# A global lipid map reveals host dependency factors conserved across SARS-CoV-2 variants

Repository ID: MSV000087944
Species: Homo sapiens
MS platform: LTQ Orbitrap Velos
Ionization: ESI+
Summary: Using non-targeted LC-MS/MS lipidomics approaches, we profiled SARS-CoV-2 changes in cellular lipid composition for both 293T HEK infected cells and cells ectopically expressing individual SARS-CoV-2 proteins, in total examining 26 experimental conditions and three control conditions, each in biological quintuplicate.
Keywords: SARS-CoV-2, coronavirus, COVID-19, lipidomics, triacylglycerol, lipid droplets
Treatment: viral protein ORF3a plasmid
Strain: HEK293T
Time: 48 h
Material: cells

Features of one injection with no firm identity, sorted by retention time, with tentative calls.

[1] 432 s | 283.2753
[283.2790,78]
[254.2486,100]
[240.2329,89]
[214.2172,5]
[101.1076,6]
Candidate ion formulas, none certain: C17H35N2O+ (92% of fragment height). The first would be C17H34N2O as [M+H]+. If C17H35N2O+: fragments: 254.2486 C16H32NO+, 240.2329 C15H30NO+, 214.2172 C13H28NO+, 101.1076 C5H13N2+. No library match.

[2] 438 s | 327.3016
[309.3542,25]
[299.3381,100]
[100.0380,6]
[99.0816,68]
Ion formula probably C19H39N2O2+. A better scan would help confirm this. Some main peaks are unassigned, so the spectrum may be mixed.

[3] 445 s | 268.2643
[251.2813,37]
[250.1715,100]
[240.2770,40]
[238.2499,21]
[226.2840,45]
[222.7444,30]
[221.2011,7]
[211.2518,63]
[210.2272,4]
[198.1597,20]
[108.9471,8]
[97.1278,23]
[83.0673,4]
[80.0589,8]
Ion formula probably C17H34NO+. A better scan would help confirm this. Some main peaks are unassigned, so the spectrum may be mixed.

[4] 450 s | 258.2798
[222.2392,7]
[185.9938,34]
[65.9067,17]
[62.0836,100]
Ion formula probably C16H36NO+. Some main peaks are unassigned, so the spectrum may be mixed.

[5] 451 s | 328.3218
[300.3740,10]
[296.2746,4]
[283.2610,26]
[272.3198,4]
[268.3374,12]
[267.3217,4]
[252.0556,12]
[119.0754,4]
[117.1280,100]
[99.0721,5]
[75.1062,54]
The ion is C20H42NO2+.

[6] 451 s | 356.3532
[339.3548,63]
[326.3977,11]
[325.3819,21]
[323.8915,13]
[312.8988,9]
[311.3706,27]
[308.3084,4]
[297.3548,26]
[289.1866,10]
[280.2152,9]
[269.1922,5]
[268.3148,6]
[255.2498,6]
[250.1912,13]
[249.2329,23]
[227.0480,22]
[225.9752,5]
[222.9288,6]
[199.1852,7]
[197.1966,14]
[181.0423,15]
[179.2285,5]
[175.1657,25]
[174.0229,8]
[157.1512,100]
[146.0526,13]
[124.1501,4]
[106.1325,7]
Ion formula probably C22H46NO2+. Some main peaks are unassigned, so the spectrum may be mixed.

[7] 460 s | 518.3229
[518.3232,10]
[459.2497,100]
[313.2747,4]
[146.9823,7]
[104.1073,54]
Likely the lipid LPC 16:0 (C24H50NO7P, [M+Na]+). (p = 0.73).
Fragment ions: 104.1073: C5H14NO+ | 146.9823: C2H5NaO4P+ | 313.2747: C19H37O3+ | 459.2497: C21H41NaO7P+ (C3H9N lost) | 518.3232: C24H50NNaO7P+ precursor

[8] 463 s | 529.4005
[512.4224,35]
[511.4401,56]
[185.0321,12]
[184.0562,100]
Ion formula probably C32H53N2O4+. A better scan would help confirm this. Some main peaks are unassigned, so the spectrum may be mixed.

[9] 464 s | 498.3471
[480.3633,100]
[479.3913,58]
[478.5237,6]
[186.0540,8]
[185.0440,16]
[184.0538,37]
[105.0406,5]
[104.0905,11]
Ion formula probably C24H51NO7P+. The selected precursor is its M+2 isotope peak.

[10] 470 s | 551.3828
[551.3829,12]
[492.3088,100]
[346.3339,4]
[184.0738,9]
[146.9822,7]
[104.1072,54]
Ion formula probably C32H52N2NaO4+. This ion alone may not settle the call. (p = 0.77).
Fragment ions: 104.1072: C5H14NO+ | 184.0738: C10H11NNaO+ | 492.3088: C29H43NNaO4+ (C3H9N lost) | 551.3829: C32H52N2NaO4+ precursor

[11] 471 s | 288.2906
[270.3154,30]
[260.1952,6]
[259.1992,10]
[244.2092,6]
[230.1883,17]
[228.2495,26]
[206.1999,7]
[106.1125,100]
Ion formula probably C17H38NO2+. Some main peaks are unassigned, so the spectrum may be mixed.

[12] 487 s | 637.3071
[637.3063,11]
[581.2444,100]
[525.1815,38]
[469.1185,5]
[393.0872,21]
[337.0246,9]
Mass differences fit C4H8 to 581.2444. Candidate ion formulas, none certain: C28H46N4NaO11+ (97% of fragment height). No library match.

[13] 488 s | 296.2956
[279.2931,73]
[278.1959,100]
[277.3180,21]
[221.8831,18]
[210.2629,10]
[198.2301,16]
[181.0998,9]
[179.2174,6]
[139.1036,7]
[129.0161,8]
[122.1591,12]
Ion formula probably C19H38NO+. A better scan would help confirm this. Some main peaks are unassigned, so the spectrum may be mixed.

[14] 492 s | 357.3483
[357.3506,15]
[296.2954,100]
[M+H]+ of C21H44N2O2; a weak lead is 3-(hexadecanoylamino)-N,N-dimethylpropan-1-amine oxide, CCCCCCCCCCCCCCCC(=O)NCCC[N+](C)(C)[O-] or something close to it. (p = 0.50).
Possible structures for C21H44N2O2 [M+H]+ (probability): 3-(hexadecanoylamino)-N,N-dimethylpropan-1-amine oxide, CCCCCCCCCCCCCCCC(=O)NCCC[N+](C)(C)[O-]: 50% | not listed: 50%
Fragment ions: 296.2954: C19H38NO+ (C2H7NO lost) | 357.3506: C21H45N2O2+ precursor

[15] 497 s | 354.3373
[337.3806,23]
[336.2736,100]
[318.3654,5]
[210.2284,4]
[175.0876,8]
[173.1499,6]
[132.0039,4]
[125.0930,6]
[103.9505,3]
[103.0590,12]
Ion formula probably C22H44NO2+. Some main peaks are unassigned, so the spectrum may be mixed.

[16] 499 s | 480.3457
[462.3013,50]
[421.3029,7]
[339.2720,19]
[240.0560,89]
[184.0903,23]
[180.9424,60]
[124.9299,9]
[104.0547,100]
Ion formula probably C24H51NO6P+. A better scan would help confirm this. Some main peaks are unassigned, so the spectrum may be mixed.

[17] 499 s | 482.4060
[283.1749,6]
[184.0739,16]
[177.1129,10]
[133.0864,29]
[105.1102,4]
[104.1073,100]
Ion formula probably C25H56NO7+. (p = 0.81)

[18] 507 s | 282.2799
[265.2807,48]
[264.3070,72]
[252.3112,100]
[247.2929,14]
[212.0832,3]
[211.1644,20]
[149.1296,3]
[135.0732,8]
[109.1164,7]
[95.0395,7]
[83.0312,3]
Ion formula probably C18H36NO+. A better scan would help confirm this. Some main peaks are unassigned, so the spectrum may be mixed.

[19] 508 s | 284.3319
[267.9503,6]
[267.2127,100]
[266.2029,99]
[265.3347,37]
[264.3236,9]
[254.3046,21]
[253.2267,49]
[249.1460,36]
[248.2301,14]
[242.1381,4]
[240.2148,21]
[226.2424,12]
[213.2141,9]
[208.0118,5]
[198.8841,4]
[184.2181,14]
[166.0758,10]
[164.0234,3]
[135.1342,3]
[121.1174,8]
Ion formula probably C19H42N+. Some main peaks are unassigned, so the spectrum may be mixed.
